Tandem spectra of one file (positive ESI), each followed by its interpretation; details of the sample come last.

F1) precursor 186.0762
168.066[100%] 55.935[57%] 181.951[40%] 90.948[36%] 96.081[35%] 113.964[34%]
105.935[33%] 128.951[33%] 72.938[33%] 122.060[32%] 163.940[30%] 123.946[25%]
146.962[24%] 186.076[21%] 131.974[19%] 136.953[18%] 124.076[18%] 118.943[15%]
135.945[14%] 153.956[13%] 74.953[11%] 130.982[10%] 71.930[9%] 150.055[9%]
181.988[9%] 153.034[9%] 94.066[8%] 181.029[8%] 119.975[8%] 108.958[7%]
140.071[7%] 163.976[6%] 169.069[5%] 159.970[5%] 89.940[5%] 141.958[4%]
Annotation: Ion formula probably C8H12NO4+. Some main peaks are unassigned, so the spectrum may be mixed. RT 199 s.

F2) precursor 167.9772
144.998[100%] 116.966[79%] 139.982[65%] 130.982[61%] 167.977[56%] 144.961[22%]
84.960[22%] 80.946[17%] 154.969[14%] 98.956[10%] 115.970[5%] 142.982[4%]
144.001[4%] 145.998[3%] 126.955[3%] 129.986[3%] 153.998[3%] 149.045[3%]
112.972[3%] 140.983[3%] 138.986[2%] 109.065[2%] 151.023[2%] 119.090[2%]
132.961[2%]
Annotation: Likely inorganic or metal-containing ion. Estimated probability 0.80. RT 203 s.

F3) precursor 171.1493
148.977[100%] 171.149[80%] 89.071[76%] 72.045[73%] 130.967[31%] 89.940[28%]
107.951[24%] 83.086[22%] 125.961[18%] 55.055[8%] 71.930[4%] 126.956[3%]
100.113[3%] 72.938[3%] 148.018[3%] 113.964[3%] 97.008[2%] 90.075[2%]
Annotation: Ion formula probably C9H19N2O+. RT 203 s.

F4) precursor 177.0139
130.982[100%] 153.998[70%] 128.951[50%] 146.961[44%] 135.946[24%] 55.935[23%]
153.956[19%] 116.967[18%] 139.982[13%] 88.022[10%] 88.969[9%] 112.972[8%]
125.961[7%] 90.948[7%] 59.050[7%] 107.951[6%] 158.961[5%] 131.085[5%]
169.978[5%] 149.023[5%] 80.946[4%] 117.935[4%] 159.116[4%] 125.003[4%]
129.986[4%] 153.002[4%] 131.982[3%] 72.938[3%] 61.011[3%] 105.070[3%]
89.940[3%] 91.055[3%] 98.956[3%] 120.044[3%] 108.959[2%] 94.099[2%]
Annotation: Likely inorganic or metal-containing ion. Estimated probability 0.80. RT 204 s.

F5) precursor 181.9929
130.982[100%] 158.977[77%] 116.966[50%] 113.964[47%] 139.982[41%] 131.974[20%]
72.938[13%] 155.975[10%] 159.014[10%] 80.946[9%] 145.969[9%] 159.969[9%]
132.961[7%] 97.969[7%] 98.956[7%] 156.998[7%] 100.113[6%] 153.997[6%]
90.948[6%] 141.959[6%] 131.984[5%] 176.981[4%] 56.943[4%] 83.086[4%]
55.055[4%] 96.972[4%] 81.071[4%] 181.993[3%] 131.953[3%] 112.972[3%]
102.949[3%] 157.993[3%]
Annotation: Likely inorganic or metal-containing ion. Estimated probability 0.80. RT 206 s.

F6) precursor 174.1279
174.128[100%](C12H16N+ precursor) 132.081[22%](C9H10N+ (loss of C3H6)) 145.076[10%] 147.055[9%] 159.104[8%](C11H13N+•) 118.065[6%](C8H8N+ (loss of C4H8))
148.977[5%] 128.987[4%] 145.088[4%](C10H11N+•) 152.003[3%] 158.096[3%](C11H12N+ (loss of CH4)) 128.951[3%]
147.964[3%] 146.079[3%] 144.081[3%](C10H10N+ (loss of C2H6)) 146.060[2%] 126.956[2%] 104.049[2%](C7H6N+ (loss of C5H10))
107.951[2%] 57.071[2%](C4H9+ (loss of C8H7N)) 132.044[2%] 89.941[2%] 59.965[2%]
Annotation: [M+H]+ of C12H15N; best candidate, uncertain: 2,2,4-Trimethyl-1,2-dihydroquinoline, CC1=CC(C)(C)Nc2ccccc21. Estimated probability 0.54. RT 208 s.
Possible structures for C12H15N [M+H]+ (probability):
- 2,2,4-Trimethyl-1,2-dihydroquinoline, CC1=CC(C)(C)Nc2ccccc21, p=0.54
- not listed, p=0.46

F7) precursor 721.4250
721.425[100%](C36H62N2NaO11+ precursor) 564.315[20%](C28H47NNaO9+ (loss of C8H15NO2)) 142.123[11%](C8H16NO+) 391.211[9%](C22H31O6+) 303.327[9%] 389.194[8%](C20H30NaO6+)
580.309[8%](C28H47NNaO10+ (loss of C8H15NO)) 562.300[8%](C28H45NNaO9+ (loss of C8H17NO2)) 98.097[7%](C6H12N+) 174.113[5%](C8H16NO3+) 88.076[5%](C4H10NO+) 623.366[4%](C31H54NNaO10+•)
Annotation: Likely COC1C(O)CC(=O)OC(C)CC=CC=CC(OC2CCC(N(C)C)C(C)O2)C(C)CC(CC=O)C1OC1OC(C)C(O)C(N(C)C)C1O (C36H62N2O11, [M+Na]+). Class: Organooxygen compounds. Estimated probability 0.78. RT 209 s.
Possible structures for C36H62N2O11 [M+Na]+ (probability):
- COC1C(O)CC(=O)OC(C)CC=CC=CC(OC2CCC(N(C)C)C(C)O2)C(C)CC(CC=O)C1OC1OC(C)C(O)C(N(C)C)C1O, p=0.78
- COC1C(O)CC(=O)OC(C)CC=CC=CC(OC2CC(N(C)C)CC(C)O2)C(C)CC(CC=O)C1OC1OC(C)C(O)C(N(C)C)C1O (in silico), p=0.03
- not listed, p=0.19

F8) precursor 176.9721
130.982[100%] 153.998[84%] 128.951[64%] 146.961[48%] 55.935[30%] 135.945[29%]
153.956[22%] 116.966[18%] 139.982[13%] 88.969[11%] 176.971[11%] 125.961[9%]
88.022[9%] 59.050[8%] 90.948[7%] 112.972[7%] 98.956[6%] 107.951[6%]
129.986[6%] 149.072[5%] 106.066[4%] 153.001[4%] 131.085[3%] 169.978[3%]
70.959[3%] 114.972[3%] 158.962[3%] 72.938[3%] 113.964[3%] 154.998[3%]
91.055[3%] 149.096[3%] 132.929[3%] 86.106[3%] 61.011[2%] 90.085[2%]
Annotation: Likely inorganic or metal-containing ion. Estimated probability 0.80. RT 212 s.

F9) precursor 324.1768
144.081[100%](C10H10N+ (loss of C2H16N2O7)) 163.108[53%](C6H15N2O3+ (loss of C6H11NO4)) 145.085[19%] 79.055[19%](C6H7+) 162.076[13%](C6H12NO4+ (loss of C6H14N2O3)) 74.097[8%](C4H12N+)
102.055[7%](C4H8NO2+) 173.108[7%](C11H13N2+ (loss of CH13NO7)) 151.076[6%](C9H11O2+ (loss of C3H15N3O5)) 107.086[6%](C8H11+) 324.180[5%](C12H26N3O7+ precursor) 145.097[3%]
84.045[3%] 174.111[3%] 80.058[3%] 115.040[3%] 164.111[3%] 119.985[3%]
205.118[3%] 261.800[2%] 54.939[2%] 96.018[2%]
Annotation: Likely formula C12H25N3O7 ([M+H]+, ion C12H26N3O7+). Estimated probability 0.92. RT 212 s.
Possible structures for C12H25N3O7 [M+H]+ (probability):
- 4-O-(6-Amino-6-deoxy-glucopyranosyl)-2-deoxy-streptamine, NCC1OC(OC2C(N)CC(N)C(O)C2O)C(O)C(O)C1O, p=0.28
- Paromamine, NC1CC(N)C(OC2OC(CO)C(O)C(O)C2N)C(O)C1O, p=0.24
- Tobramycin, fragment AB or degraded, NC1CC(N)C(OC2OC(CO)C(O)C(N)C2O)C(O)C1O, p=0.04
- not listed, p=0.44

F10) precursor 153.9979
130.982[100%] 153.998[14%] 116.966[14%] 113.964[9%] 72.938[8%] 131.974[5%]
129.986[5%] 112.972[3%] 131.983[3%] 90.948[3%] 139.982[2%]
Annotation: Likely inorganic or metal-containing ion. Estimated probability 0.80. RT 213 s.

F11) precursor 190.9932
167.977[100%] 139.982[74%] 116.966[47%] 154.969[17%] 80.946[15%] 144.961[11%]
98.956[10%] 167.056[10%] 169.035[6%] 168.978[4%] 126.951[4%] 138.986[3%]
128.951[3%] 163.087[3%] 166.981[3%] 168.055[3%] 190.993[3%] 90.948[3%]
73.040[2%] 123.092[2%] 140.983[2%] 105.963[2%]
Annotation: Likely inorganic or metal-containing ion. Estimated probability 0.80. RT 213 s.

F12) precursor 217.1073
155.070[100%](C8H11O3+ (loss of C2H6O2)) 111.044[74%](C6H7O2+ (loss of C4H10O3)) 194.943[72%] 171.055[68%] 173.081[62%](C8H13O4+ (loss of C2H4O)) 217.107[54%](C10H17O5+ precursor)
83.050[25%](C5H7O+ (loss of C5H10O4)) 172.059[19%] 89.060[18%](C4H9O2+ (loss of C6H8O3)) 101.060[17%](C5H9O2+ (loss of C5H8O3)) 212.952[16%] 129.055[12%](C6H9O3+ (loss of C4H8O2))
55.055[12%](C4H7+ (loss of C6H10O5)) 166.946[11%] 98.060[8%] 193.947[8%] 127.075[7%](C7H11O2+ (loss of C3H6O3)) 176.933[6%]
87.044[6%](C4H7O2+ (loss of C6H10O3)) 184.956[5%] 85.065[5%](C5H9O+ (loss of C5H8O4)) 157.990[5%] 89.024[5%](C3H5O3+ (loss of C7H12O2)) 173.014[5%]
83.086[4%](C6H11+ (loss of C4H6O5)) 199.096[4%](C10H15O4+ (loss of H2O)) 113.060[4%] 156.074[3%] 171.116[3%] 147.090[3%]
150.167[3%]
Annotation: [M+H]+ of C10H16O5; best candidate, uncertain: Lactone G (AA-DEG), O=C1CCCCC(=O)OCCOCCO1. This scan alone may not settle the call. Estimated probability 0.58. RT 213 s.
Possible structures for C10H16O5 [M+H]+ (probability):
- Lactone G (AA-DEG), O=C1CCCCC(=O)OCCOCCO1, p=0.58
- not listed, p=0.42

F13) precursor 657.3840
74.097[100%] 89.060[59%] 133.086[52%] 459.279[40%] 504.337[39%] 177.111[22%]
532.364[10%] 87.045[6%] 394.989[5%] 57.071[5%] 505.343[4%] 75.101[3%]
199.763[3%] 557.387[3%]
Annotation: By mass alone: 133.086 C6H13O3+, 89.060 C4H9O2+. Formula: undetermined. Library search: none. RT 217 s.

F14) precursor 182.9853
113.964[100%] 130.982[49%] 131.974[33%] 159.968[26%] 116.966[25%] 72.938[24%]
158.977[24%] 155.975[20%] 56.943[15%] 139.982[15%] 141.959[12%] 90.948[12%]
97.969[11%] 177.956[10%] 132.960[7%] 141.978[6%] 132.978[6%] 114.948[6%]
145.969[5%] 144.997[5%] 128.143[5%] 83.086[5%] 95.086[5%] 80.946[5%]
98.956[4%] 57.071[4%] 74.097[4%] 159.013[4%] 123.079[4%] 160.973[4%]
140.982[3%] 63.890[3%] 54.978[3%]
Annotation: Likely inorganic or metal-containing ion. Estimated probability 0.65. RT 222 s.

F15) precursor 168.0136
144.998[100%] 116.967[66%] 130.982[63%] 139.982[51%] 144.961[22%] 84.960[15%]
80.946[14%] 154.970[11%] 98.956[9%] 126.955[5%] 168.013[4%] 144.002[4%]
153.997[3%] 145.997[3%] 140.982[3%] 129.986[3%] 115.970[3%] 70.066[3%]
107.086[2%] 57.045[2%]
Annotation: Likely inorganic or metal-containing ion. Estimated probability 0.80. RT 224 s.

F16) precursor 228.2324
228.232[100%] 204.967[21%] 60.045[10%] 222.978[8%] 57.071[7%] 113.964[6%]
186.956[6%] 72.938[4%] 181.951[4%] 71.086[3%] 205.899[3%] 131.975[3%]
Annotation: Ion formula probably C14H30NO+. RT 224 s.

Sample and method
Instrument: Q Exactive HF
Preparation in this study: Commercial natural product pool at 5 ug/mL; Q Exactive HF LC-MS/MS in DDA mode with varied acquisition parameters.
This injection: material: commercial natural products pool; dose: 5 ug/mL; method: DDA, isolation window setting 2
Dataset: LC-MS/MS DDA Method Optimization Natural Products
